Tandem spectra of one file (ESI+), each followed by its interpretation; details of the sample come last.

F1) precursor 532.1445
* {72.084, 2}
* {81.034, 12} C5H5O+
* {111.074, 2}
* {112.051, 100}
* {113.052, 9}
* {127.051, 8} C3H12O3P+
* {129.102, 2}
* {161.057, 5}
* {197.020, 6} C5H10O6P+
* {207.076, 16} C10H11N2O3+
* {208.082, 4}
* {210.091, 2}
* {213.124, 2}
* {217.079, 2}
* {250.025, 2}
* {281.035, 2}
* {297.136, 3}
* {302.126, 2}
* {323.067, 3}
* {325.029, 4}
* {332.164, 2}
* {458.216, 2}
Call: Tentatively Cc1cn(C2CC(O)C(COP(=O)(O)OC3CC(n4ccc(N)nc4=O)OC3CO)O2)c(=O)[nH]c1=O or a related isomer (C19H26N5O11P, [M+H]+). RT 113 s.
Possible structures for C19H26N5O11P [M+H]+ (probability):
  Cc1cn(C2CC(O)C(COP(=O)(O)OC3CC(n4ccc(N)nc4=O)OC3CO)O2)c(=O)[nH]c1=O, p=0.24
  Cc1cn(C2CC(OP(=O)(O)OCC3OC(n4ccc(N)nc4=O)CC3O)C(CO)O2)c(=O)[nH]c1=O, p=0.24
  other, p=0.52

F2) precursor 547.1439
* {81.035, 27}
* {86.097, 12}
* {99.047, 7}
* {127.050, 100} C5H7N2O2+
* {127.073, 6}
* {128.055, 7}
* {130.066, 5}
* {142.107, 5}
* {163.064, 5}
* {166.047, 5}
* {171.075, 7}
* {173.090, 5}
* {179.006, 8}
* {203.068, 7}
* {207.078, 39}
* {225.087, 99}
* {226.089, 19}
* {231.097, 77}
* {232.102, 7}
* {307.075, 7} C10H15N2O9+
* {323.067, 8}
* {421.101, 5}
Call: Best ion formula, uncertain: C20H28N4O12P+. This scan alone may not settle the call. RT 136 s.
Possible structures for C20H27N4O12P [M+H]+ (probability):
  Cc1cn(C2CC(O)C(COP(=O)(O)OC3CC(n4cc(C)c(=O)[nH]c4=O)OC3CO)O2)c(=O)[nH]c1=O, p=0.27
  Cc1cn(C2CC(O)C(COP(=O)(O)OCC3OC(n4cc(C)c(=O)[nH]c4=O)CC3O)O2)c(=O)[nH]c1=O, p=0.15
  Cc1cn(C2CC(OP(=O)(O)OC3CC(n4cc(C)c(=O)[nH]c4=O)OC3CO)C(CO)O2)c(=O)[nH]c1=O, p=0.14
  other, p=0.44

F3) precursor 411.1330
* {73.029, 7} C3H5O2+
* {86.097, 10} C5H12N+
* {91.066, 7}
* {94.063, 6}
* {108.044, 41} C6H6NO+
* {110.071, 7} C5H8N3+
* {118.064, 6} C8H8N+
* {122.063, 8} C4H12NOS+
* {124.087, 35} C6H10N3+
* {133.049, 6} C5H9O4+
* {134.059, 6} C8H8NO+
* {136.076, 9}
* {148.076, 6} C9H10NO+
* {156.011, 22} C6H6NO2S+
* {185.092, 9} C8H13N2O3+
* {186.032, 43} C6H8N3O2S+
* {204.045, 12}
* {224.092, 58} C11H14NO4+ (C6H9N3O2S lost)
* {225.094, 10}
* {240.085, 12}
* {288.050, 24} C14H10NO6+ (C3H13N3S lost)
* {411.133, 100} precursor
Call: Likely formula C17H22N4O6S ([M+H]+, ion C17H23N4O6S+). RT 137 s.
Possible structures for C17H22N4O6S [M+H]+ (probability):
  Cc1cc(C)nc(NS(=O)(=O)c2ccc(NC3OCC(O)C(O)C3O)cc2)n1 (in silico), p=0.17
  other, p=0.83

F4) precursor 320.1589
* {68.050, 7}
* {70.065, 12} C4H8N+
* {86.098, 9}
* {93.069, 6} C7H9+
* {98.976, 13}
* {103.056, 11}
* {116.069, 17} C5H10NO2+
* {117.073, 12}
* {120.080, 55} C8H10N+
* {121.085, 12}
* {144.078, 7}
* {162.040, 6}
* {169.104, 7}
* {173.091, 100} C7H13N2O3+ (C9H9NO lost)
* {176.989, 9}
* {178.063, 8}
* {197.075, 19}
* {201.113, 9}
* {211.095, 7}
* {213.088, 8}
* {243.058, 13}
* {288.117, 7}
Call: Best ion formula, uncertain: C16H22N3O4+. Likely class: Carboxylic acids and derivatives. RT 143 s.
Possible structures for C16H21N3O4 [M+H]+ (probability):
  Phe-Pro-Gly, NC(Cc1ccccc1)C(=O)N1CCCC1C(=O)NCC(=O)O, p=0.21
  Phe-Gly-Pro, NC(Cc1ccccc1)C(=O)NCC(=O)N1CCCC1C(=O)O, p=0.13
  Gly-Phe-Pro, NCC(=O)NC(Cc1ccccc1)C(=O)N1CCCC1C(=O)O, p=0.04
  other, p=0.62

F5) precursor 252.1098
* {98.061, 1}
* {119.036, 4}
* {120.081, 2}
* {125.070, 3}
* {136.062, 100} C5H6N5+ (C5H8O3 lost)
* {137.046, 11} C5H5N4O+ (C5H9NO2 lost)
* {137.064, 6}
* {154.080, 2}
* {167.118, 5}
* {194.130, 1}
* {195.112, 18}
Call: Tentatively Deoxyadenosine, Nc1ncnc2c1ncn2C1CC(O)C(CO)O1 or a related isomer (C10H13N5O3, [M+H]+). RT 32 s.
Possible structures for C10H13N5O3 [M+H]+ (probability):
  Deoxyadenosine, Nc1ncnc2c1ncn2C1CC(O)C(CO)O1, p=0.41
  5'-deoxyadenosine, CC1OC(n2cnc3c(N)ncnc32)C(O)C1O, p=0.06
  cordycepin, Nc1ncnc2c1ncn2C1OC(CO)CC1O, p=0.05
  other, p=0.48

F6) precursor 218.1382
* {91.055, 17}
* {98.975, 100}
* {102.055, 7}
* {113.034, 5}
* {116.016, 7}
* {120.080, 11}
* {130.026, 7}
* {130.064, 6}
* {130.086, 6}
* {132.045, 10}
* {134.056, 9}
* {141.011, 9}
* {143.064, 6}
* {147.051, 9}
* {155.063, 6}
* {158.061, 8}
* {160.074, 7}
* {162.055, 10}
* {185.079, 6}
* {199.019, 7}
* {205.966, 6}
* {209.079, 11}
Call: Fragments with one fitting formula: 102.055 C4H8NO2+. No confident formula. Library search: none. RT 157 s.

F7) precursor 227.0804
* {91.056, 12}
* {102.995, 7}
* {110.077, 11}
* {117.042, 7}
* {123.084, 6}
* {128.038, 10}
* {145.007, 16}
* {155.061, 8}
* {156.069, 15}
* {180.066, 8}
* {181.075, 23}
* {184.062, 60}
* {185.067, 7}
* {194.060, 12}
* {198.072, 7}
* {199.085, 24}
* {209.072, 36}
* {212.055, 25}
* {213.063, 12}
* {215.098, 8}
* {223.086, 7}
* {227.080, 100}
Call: Likely formula C13H10N2O2 ([M+H]+, ion C13H11N2O2+). RT 144 s.

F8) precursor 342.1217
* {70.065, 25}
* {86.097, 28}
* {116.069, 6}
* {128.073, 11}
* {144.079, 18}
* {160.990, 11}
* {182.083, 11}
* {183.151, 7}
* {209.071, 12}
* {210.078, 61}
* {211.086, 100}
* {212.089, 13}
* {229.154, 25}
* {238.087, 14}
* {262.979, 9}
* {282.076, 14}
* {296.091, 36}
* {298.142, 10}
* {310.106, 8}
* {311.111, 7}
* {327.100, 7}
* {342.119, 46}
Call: Fragments with one fitting formula: 86.097 C5H12N+, 70.065 C4H8N+. Possible markers: 86.097 (leucine or isoleucine immonium), 70.065 (proline immonium). No confident formula. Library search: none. RT 160 s.

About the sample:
Organism or sample type: Pseudomonas aeruginosa
Instrument: impact
Study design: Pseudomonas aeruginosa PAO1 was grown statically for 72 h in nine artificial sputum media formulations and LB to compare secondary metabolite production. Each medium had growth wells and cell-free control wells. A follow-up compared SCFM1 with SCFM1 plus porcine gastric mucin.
Sample: time: 72 h; strain: PAO1; porcine gastric mucin % w/v: 2; medium: SDSU artificial sputum medium; setting: static 24-well plate, 37 C
Title: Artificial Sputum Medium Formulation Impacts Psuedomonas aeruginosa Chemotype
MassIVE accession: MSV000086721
